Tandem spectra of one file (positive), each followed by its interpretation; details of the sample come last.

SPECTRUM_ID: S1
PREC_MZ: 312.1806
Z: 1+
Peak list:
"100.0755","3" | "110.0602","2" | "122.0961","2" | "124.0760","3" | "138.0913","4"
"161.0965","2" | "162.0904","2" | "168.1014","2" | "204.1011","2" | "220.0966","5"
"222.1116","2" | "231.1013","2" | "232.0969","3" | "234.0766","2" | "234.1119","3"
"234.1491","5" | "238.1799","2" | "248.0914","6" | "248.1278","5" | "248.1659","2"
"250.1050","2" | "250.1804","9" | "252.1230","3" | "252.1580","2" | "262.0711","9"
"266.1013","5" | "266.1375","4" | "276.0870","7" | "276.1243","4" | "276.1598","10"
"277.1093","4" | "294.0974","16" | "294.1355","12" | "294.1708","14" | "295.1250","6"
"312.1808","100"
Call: Tentative composition C16H26NO5+. Retention time: 3.3 min.

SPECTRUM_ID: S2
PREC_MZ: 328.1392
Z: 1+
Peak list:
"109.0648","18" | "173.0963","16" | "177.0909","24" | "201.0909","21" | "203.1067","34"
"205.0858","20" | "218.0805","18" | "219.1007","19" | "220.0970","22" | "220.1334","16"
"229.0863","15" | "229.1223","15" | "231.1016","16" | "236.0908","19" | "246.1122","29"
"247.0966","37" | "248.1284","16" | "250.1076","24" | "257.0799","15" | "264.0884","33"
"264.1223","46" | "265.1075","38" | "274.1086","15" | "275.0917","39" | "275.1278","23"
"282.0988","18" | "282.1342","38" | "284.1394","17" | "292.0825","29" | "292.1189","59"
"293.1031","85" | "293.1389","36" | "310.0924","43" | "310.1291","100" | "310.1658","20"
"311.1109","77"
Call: Mass differences fit H2O to 310.1291, H2O + NH3 to 293.1031, 2 H2O to 292.1189, CH2O2 + H2O to 264.1223. Low-mass fragments fit 109.0648 C7H9O+. Formula: undetermined. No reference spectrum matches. Retention time: 3.1 min.

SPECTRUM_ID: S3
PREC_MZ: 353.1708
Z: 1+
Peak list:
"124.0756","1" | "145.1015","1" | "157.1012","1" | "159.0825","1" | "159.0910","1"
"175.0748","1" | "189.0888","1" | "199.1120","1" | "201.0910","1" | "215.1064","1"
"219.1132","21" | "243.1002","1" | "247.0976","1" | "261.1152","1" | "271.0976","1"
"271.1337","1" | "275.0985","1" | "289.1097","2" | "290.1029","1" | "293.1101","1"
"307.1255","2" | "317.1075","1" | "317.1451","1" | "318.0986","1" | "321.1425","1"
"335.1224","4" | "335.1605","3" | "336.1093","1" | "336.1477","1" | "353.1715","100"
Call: Mass differences fit H2O to 335.1605. Candidate ion formulas, none certain: C17H25N2O6+ 0.86. The first would be C17H24N2O6 as [M+H]+. Under C17H25N2O6+: fragments: 335.1605 C17H23N2O5+, 271.0976 C16H15O4+, 219.1132 C12H15N2O2+, 215.1064 C14H15O2+. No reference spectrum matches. Retention time: 3.2 min.

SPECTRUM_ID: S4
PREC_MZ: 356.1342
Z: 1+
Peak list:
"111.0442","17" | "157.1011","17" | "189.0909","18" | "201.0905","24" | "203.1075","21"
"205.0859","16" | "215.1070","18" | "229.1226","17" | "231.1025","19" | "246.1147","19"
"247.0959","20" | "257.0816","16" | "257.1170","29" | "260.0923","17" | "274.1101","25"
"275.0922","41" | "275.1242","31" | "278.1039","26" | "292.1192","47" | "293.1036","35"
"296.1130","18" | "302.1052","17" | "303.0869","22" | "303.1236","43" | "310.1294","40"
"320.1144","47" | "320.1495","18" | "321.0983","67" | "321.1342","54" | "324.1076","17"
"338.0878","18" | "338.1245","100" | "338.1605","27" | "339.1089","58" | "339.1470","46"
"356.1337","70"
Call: Tentative composition C16H22NO8+. Retention time: 3.2 min.
Peak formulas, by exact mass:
111.0442: C6H7O2+
157.1011: C12H13+
189.0909: C12H13O2+
201.0905: C13H13O2+
203.1075: C13H15O2+
205.0859: C12H13O3+
215.1070: C14H15O2+
229.1226: C15H17O2+
231.1025: C14H15O3+
247.0959: C14H15O4+
257.0816: C15H13O4+ (CH9NO4 lost)
260.0923: C14H14NO4+ (C2H8O4 lost)
275.0922: C15H15O5+ (CH7NO3 lost)
292.1192: C15H18NO5+ (CH2O2 + H2O lost)
296.1130: C14H18NO6+ (C2H4O2 lost)
303.0869: C16H15O6+ (2 H2O + NH3 lost)
310.1294: C15H20NO6+ (CH2O2 lost)
320.1144: C16H18NO6+ (2 H2O lost)
321.0983: C16H17O7+ (H2O + NH3 lost)
324.1076: C15H18NO7+ (CH4O lost)
338.1245: C16H20NO7+ (H2O lost)
339.1089: C16H19O8+ (NH3 lost)
356.1337: C16H22NO8+ (precursor)

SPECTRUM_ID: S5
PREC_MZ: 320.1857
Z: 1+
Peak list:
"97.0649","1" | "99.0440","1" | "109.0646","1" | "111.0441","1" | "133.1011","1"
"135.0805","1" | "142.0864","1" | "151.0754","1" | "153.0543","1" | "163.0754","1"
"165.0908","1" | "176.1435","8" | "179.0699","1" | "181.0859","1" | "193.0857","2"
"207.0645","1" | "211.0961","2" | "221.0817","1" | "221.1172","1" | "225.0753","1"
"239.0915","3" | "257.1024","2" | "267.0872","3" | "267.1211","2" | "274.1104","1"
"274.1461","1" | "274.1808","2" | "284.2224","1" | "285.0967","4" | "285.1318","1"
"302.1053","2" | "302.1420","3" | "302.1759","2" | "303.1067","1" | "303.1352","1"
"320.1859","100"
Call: Tentative composition C18H26NO4+. This scan alone may not settle the call. Retention time: 3.3 min.
Peak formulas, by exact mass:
97.0649: C6H9O+
99.0440: C5H7O2+
109.0646: C7H9O+
111.0441: C6H7O2+
133.1011: C10H13+
135.0805: C9H11O+
142.0864: C7H12NO2+
151.0754: C9H11O2+
153.0543: C8H9O3+
163.0754: C10H11O2+
165.0908: C10H13O2+
176.1435: C12H18N+
179.0699: C10H11O3+
181.0859: C10H13O3+
193.0857: C11H13O3+
207.0645: C11H11O4+
211.0961: C11H15O4+
221.0817: C12H13O4+ (C6H13N lost)
221.1172: C13H17O3+ (C5H9NO lost)
274.1808: C17H24NO2+ (CH2O2 lost)
302.1759: C18H24NO3+ (H2O lost)
320.1859: C18H26NO4+ (precursor)

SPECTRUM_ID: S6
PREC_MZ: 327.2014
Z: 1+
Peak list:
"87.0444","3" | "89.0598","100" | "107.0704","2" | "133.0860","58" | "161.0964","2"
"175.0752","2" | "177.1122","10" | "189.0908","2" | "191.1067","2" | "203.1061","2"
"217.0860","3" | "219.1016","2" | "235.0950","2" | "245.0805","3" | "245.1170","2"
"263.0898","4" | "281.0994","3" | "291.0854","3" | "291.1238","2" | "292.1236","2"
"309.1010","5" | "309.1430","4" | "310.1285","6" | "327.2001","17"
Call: Likely heptaethylene glycol, OCCOCCOCCOCCOCCOCCOCCO or a close isomer (C14H30O8, [M+H]+). Retention time: 3.3 min.
Candidates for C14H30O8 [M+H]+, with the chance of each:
heptaethylene glycol, OCCOCCOCCOCCOCCOCCOCCO (0.14)
none of these (0.86)
Peak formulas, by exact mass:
89.0598: C4H9O2+
133.0860: C6H13O3+
177.1122: C8H17O4+
327.2001: C14H31O8+ (precursor)

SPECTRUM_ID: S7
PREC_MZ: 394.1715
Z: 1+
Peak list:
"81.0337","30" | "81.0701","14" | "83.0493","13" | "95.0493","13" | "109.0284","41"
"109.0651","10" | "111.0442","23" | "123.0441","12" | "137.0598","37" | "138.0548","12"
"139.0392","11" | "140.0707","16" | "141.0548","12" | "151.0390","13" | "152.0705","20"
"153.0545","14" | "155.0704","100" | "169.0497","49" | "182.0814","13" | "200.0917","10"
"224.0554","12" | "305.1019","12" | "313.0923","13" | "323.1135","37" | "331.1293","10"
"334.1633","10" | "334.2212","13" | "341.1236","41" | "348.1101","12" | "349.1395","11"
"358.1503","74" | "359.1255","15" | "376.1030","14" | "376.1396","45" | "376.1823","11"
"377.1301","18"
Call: Tentative composition C16H28NO10+. Retention time: 3.1 min.
Peak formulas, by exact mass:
81.0337: C5H5O+
81.0701: C6H9+
83.0493: C5H7O+
95.0493: C6H7O+
109.0284: C6H5O2+
109.0651: C7H9O+
111.0442: C6H7O2+
123.0441: C7H7O2+
137.0598: C8H9O2+
139.0392: C7H7O3+
141.0548: C7H9O3+
151.0390: C8H7O3+
152.0705: C8H10NO2+
153.0545: C8H9O3+
155.0704: C8H11O3+
169.0497: C8H9O4+
182.0814: C9H12NO3+
200.0917: C9H14NO4+
305.1019: C16H17O6+ (H11NO4 lost)
313.0923: C14H17O8+ (C2H11NO2 lost)
323.1135: C16H19O7+ (H9NO3 lost)
341.1236: C16H21O8+ (2 H2O + NH3 lost)
358.1503: C16H24NO8+ (2 H2O lost)

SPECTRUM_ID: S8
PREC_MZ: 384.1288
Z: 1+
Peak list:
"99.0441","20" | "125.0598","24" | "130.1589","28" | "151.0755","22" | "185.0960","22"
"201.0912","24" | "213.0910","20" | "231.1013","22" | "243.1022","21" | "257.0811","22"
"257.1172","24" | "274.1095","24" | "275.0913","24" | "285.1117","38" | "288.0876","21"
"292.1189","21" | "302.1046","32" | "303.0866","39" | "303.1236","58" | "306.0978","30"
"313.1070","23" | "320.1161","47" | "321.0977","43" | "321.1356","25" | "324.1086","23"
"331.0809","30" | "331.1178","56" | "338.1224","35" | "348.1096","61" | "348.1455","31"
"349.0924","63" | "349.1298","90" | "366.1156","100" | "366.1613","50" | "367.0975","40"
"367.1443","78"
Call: Tentative composition C17H22NO9+. Retention time: 3.1 min.

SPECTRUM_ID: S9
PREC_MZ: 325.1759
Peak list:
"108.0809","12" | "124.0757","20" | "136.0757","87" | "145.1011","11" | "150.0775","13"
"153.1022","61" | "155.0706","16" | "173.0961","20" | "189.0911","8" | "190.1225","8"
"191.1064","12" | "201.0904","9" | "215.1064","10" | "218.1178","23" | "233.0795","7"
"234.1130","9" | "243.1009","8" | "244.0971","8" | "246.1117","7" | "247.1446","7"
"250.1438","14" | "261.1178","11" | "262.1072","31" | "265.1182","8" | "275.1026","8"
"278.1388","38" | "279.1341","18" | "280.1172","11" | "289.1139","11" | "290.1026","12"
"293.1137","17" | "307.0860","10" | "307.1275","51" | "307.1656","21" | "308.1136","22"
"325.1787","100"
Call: Mass differences fit H2O to 307.1656, C2H7N to 280.1172, C2H6O to 279.1341, C2H5NO2 to 250.1438. Low-mass fragments fit 155.0706 C8H11O3+, 153.1022 C8H13N2O+, 150.0775 C6H8N5+, 145.1011 C11H13+, 136.0757 C8H10NO+, 124.0757 C7H10NO+, 108.0809 C7H10N+. Possible markers: 136.0757 (tyrosine immonium). Formula: undetermined. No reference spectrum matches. Retention time: 3.1 min.

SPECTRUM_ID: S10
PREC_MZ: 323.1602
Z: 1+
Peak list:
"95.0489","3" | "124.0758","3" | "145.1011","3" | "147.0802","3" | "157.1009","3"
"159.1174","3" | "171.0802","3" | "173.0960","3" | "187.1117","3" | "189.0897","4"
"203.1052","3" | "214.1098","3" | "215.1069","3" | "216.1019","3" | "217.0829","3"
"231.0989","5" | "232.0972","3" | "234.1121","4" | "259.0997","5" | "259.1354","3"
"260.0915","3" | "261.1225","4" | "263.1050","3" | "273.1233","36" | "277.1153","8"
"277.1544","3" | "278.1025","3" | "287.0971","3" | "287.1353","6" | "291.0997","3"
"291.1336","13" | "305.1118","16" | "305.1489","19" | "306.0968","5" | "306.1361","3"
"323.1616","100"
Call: Tentative composition C16H23N2O5+. Retention time: 3.3 min.
Peak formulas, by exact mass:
95.0489: C6H7O+
124.0758: C7H10NO+
145.1011: C11H13+
147.0802: C10H11O+
157.1009: C12H13+
159.1174: C12H15+
171.0802: C12H11O+
173.0960: C12H13O+
187.1117: C13H15O+
215.1069: C14H15O2+
216.1019: C13H14NO2+
217.0829: C8H13N2O5+
232.0972: C13H14NO3+ (C3H9NO2 lost)
234.1121: C13H16NO3+ (C3H7NO2 lost)
260.0915: C14H14NO4+ (C2H9NO lost)
273.1233: C15H17N2O3+ (CH6O2 lost)
277.1544: C15H21N2O3+ (CH2O2 lost)
278.1025: C14H16NO5+ (C2H7N lost)
291.1336: C15H19N2O4+ (CH4O lost)
305.1489: C16H21N2O4+ (H2O lost)
323.1616: C16H23N2O5+ (precursor)

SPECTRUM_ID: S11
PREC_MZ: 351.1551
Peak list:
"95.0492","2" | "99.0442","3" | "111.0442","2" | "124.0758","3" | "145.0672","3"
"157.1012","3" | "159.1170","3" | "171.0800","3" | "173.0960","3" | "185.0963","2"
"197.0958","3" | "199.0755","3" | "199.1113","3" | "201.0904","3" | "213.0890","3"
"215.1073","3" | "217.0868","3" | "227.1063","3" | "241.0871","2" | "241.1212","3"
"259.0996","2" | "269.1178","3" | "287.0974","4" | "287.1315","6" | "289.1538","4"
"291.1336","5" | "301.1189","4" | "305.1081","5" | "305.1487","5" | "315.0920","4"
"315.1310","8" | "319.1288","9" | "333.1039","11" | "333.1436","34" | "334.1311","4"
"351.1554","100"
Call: Tentative composition C17H23N2O6+. Retention time: 3.2 min.
Peak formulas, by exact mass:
95.0492: C6H7O+
99.0442: C5H7O2+
111.0442: C6H7O2+
124.0758: C7H10NO+
157.1012: C12H13+
159.1170: C12H15+
171.0800: C12H11O+
173.0960: C12H13O+
185.0963: C13H13O+
197.0958: C14H13O+
199.0755: C13H11O2+
199.1113: C14H15O+
201.0904: C13H13O2+
215.1073: C14H15O2+
217.0868: C13H13O3+
227.1063: C15H15O2+
241.0871: C15H13O3+
289.1538: C16H21N2O3+ (CH2O3 lost)
291.1336: C15H19N2O4+ (C2H4O2 lost)
301.1189: C16H17N2O4+ (CH6O2 lost)
305.1487: C16H21N2O4+ (CH2O2 lost)
319.1288: C16H19N2O5+ (CH4O lost)
333.1436: C17H21N2O5+ (H2O lost)
351.1554: C17H23N2O6+ (precursor)

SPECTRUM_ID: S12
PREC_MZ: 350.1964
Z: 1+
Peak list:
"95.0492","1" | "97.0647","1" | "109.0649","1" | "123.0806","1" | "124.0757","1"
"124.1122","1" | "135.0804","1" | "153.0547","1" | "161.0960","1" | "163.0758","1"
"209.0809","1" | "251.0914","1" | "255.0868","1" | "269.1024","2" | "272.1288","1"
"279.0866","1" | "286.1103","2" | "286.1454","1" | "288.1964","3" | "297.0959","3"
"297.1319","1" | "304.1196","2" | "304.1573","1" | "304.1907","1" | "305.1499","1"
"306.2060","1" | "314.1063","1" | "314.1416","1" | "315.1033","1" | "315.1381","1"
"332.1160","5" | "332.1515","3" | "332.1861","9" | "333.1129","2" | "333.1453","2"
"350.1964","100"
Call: Tentative composition C19H28NO5+. Retention time: 3.1 min.

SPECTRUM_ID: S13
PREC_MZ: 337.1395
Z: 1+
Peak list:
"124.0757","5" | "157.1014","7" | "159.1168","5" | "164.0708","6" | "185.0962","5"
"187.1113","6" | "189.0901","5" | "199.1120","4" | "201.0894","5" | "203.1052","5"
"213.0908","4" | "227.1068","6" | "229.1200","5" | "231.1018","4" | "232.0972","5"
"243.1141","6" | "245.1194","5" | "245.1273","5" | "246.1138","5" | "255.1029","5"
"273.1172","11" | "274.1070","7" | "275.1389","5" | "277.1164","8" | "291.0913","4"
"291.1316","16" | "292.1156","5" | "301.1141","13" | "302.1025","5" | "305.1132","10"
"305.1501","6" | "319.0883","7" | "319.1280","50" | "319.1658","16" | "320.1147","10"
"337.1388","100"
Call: Composition C16H21N2O6+; not identified further. Retention time: 3.2 min.

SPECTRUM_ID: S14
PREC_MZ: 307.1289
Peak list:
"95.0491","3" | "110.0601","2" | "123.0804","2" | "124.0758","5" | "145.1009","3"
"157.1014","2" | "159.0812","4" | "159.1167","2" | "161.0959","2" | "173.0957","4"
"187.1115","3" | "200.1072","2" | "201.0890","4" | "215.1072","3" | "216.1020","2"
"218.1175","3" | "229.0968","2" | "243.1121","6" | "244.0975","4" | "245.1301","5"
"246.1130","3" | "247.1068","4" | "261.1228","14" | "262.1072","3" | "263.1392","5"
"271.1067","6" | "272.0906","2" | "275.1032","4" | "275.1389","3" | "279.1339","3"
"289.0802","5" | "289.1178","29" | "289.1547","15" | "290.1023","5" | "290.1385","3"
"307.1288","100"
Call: Tentative composition C15H19N2O5+. Possibly formed in the source. Retention time: 3.1 min.
Peak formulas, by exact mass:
95.0491: C6H7O+
110.0601: C6H8NO+
124.0758: C7H10NO+
145.1009: C11H13+
157.1014: C12H13+
159.0812: C11H11O+
159.1167: C12H15+
161.0959: C11H13O+
173.0957: C12H13O+
187.1115: C13H15O+
200.1072: C13H14NO+
215.1072: C14H15O2+ (CH4N2O3 lost)
216.1020: C13H14NO2+ (C2H5NO3 lost)
218.1175: C13H16NO2+ (C2H3NO3 lost)
229.0968: C13H13N2O2+ (C2H6O3 lost)
243.1121: C14H15N2O2+ (CH2O2 + H2O lost)
244.0975: C14H14NO3+ (CH5NO2 lost)
246.1130: C14H16NO3+ (CH3NO2 lost)
261.1228: C14H17N2O3+ (CH2O2 lost)
262.1072: C14H16NO4+ (CH3NO lost)
263.1392: C14H19N2O3+ (CO2 lost)
275.1032: C14H15N2O4+ (CH4O lost)
279.1339: C14H19N2O4+ (CO lost)
289.1178: C15H17N2O4+ (H2O lost)
290.1023: C15H16NO5+ (NH3 lost)
307.1288: C15H19N2O5+ (precursor)

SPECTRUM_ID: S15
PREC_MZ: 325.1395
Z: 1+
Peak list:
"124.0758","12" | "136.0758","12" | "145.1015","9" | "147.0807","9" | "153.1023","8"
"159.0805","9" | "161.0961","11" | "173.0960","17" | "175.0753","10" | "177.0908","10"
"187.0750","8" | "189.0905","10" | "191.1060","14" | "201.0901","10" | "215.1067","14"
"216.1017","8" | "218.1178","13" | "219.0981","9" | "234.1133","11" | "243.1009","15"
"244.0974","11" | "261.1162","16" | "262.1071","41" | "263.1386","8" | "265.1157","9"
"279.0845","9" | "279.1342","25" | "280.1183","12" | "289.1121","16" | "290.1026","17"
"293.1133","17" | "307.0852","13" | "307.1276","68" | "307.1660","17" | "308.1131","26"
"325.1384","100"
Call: Composition C15H21N2O6+; not identified further. Retention time: 3.2 min.
Peak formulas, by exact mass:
124.0758: C7H10NO+
136.0758: C8H10NO+
145.1015: C11H13+
147.0807: C10H11O+
153.1023: C8H13N2O+
159.0805: C11H11O+
161.0961: C11H13O+
173.0960: C12H13O+
175.0753: C11H11O2+
177.0908: C11H13O2+
187.0750: C12H11O2+
189.0905: C12H13O2+
191.1060: C12H15O2+
215.1067: C14H15O2+
216.1017: C13H14NO2+
218.1178: C13H16NO2+
219.0981: C8H15N2O5+
234.1133: C13H16NO3+ (C2H5NO3 lost)
244.0974: C14H14NO3+ (CH7NO3 lost)
262.1071: C14H16NO4+ (CH5NO2 lost)
263.1386: C14H19N2O3+ (CH2O3 lost)
279.1342: C14H19N2O4+ (CH2O2 lost)
280.1183: C14H18NO5+ (CH3NO lost)
290.1026: C15H16NO5+ (H2O + NH3 lost)
293.1133: C14H17N2O5+ (CH4O lost)
308.1131: C15H18NO6+ (NH3 lost)
325.1384: C15H21N2O6+ (precursor)

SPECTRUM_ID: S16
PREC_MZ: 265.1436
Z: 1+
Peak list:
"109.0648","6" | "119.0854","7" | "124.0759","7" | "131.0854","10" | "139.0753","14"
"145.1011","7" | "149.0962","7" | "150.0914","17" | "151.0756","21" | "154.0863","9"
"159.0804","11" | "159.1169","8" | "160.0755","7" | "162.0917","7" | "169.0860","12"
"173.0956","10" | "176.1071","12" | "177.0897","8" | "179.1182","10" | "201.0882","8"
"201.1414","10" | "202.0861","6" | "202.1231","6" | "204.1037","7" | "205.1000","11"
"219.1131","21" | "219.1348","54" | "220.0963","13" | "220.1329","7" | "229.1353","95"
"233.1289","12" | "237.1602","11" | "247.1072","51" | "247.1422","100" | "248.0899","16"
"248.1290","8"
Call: Ion C15H21O4+, likely [M+H]+ of C15H20O4; structure open. Retention time: 3.3 min.

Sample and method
Source given for the study: environmental samples
Instrument: Q Exactive
Study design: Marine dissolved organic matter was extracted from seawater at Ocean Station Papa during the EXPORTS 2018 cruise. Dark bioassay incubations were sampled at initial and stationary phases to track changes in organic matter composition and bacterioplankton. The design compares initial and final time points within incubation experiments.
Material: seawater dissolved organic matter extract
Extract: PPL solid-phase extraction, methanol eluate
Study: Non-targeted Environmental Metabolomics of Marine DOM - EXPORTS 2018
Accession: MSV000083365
